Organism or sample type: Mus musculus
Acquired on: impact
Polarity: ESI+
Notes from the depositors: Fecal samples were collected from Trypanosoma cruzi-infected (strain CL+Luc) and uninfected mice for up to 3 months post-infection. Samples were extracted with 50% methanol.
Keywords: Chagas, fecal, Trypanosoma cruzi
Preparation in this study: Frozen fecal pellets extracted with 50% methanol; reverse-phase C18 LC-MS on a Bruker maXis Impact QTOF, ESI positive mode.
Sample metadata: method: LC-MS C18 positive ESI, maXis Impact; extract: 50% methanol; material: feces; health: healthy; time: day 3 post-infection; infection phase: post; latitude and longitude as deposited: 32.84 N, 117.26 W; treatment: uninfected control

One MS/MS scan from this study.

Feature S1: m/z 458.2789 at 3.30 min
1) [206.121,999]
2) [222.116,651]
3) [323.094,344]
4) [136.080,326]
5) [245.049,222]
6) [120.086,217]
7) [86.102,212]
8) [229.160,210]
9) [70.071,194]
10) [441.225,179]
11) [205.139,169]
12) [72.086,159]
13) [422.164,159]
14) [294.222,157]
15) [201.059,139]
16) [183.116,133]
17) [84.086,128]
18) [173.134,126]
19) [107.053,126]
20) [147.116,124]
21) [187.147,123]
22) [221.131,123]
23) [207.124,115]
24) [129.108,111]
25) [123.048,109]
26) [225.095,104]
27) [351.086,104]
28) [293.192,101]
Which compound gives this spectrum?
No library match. No formula scored well.
